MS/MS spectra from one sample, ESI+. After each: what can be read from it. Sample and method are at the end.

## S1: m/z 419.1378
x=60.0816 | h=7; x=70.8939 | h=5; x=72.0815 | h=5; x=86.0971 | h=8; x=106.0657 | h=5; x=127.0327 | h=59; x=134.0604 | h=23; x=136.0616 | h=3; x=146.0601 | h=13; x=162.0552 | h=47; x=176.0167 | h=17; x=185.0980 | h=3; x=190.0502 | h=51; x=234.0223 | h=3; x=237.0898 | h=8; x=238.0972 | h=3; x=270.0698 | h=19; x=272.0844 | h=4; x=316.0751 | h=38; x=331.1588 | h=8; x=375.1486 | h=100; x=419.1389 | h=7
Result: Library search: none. Ranked ion formulas (unconfirmed): C19H23N4O5S+ 0.57. Top candidate: [M+H]+ of C19H22N4O5S. If C19H23N4O5S+: fragment formulas: 375.1486 C18H23N4O3S+, 331.1588 C17H23N4OS+, 316.0751 C15H14N3O3S+, 270.0698 C14H12N3OS+, 190.0502 C10H8NO3+, 176.0167 C9H6NOS+, 162.0552 C9H8NO2+, 146.0601 C9H8NO+, 134.0604 C8H8NO+, 127.0327 C5H7N2S+, 106.0657 C7H8N+, 86.0971 C5H12N+, 72.0815 C4H10N+, 60.0816 C3H10N+. It comes off at 0.7 min.

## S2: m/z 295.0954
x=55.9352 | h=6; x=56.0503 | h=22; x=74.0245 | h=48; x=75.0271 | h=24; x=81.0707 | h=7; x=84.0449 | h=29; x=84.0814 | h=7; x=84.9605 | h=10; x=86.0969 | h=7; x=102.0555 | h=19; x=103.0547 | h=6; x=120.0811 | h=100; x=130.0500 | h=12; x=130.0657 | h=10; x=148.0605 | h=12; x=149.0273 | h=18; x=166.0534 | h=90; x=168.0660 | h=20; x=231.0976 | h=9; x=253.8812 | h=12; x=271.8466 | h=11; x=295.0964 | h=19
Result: Tentatively gamma-Glutamyl-methionine sulfoxide, C[S+]([O-])CCC(NC(=O)CCC(N)C(=O)O)C(=O)O (C10H18N2O6S, [M+H]+). Likely class: Carboxylic acids and derivatives. It comes off at 0.7 min.
Possible structures for C10H18N2O6S [M+H]+ (probability): gamma-Glutamyl-methionine sulfoxide, C[S+]([O-])CCC(NC(=O)CCC(N)C(=O)O)C(=O)O, p=0.56; C[S+]([O-])CCC(NC(=O)C(N)CCC(=O)O)C(=O)O, p=0.06; not listed, p=0.38
Assigned peaks: m/z 56.0503 C3H6N+; m/z 74.0245 C2H4NO2+; m/z 81.0707 C6H9+; m/z 84.0449 C4H6NO+; m/z 84.0814 C5H10N+; m/z 86.0969 C5H12N+; m/z 102.0555 C4H8NO2+ (C6H11NO4S lost); m/z 103.0547 C8H7+ (C2H12N2O6S lost); m/z 120.0811 C8H10N+ (C2H9NO6S lost); m/z 130.0500 C5H8NO3+ (C5H11NO3S lost); m/z 130.0657 C9H8N+ (CH11NO6S lost); m/z 148.0605 C5H10NO4+ (C5H9NO2S lost); m/z 149.0273 C5H9O3S+ (C5H10N2O3 lost); m/z 166.0534 C5H12NO3S+ (C5H7NO3 lost); m/z 168.0660 C8H10NO3+ (C2H9NO3S lost); m/z 231.0976 C9H15N2O5+ (CH4OS lost); m/z 295.0964 C10H19N2O6S+ precursor

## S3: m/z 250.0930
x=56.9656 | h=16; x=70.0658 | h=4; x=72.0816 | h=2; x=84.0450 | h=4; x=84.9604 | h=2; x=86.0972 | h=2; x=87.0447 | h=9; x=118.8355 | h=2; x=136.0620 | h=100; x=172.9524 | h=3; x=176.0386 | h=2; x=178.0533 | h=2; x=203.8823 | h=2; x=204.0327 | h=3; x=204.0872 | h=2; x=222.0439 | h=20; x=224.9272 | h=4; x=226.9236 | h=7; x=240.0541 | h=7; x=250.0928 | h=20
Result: Best ion formula, uncertain: C10H12N5O3+. This ion alone may not settle the call. It comes off at 0.7 min.
Assigned peaks: m/z 70.0658 C4H8N+ (C6H4N4O3 lost); m/z 87.0447 C4H7O2+ (C6H5N5O lost); m/z 136.0620 C5H6N5+ (C5H6O3 lost); m/z 250.0928 C10H12N5O3+ precursor

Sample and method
Sample origin: Mus musculus
Acquired on: Q Exactive Plus
Study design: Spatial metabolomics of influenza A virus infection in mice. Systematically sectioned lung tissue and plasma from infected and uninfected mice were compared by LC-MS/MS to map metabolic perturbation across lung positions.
Material: lung tissue
Health: healthy
Treatment: uninfected control
Extract: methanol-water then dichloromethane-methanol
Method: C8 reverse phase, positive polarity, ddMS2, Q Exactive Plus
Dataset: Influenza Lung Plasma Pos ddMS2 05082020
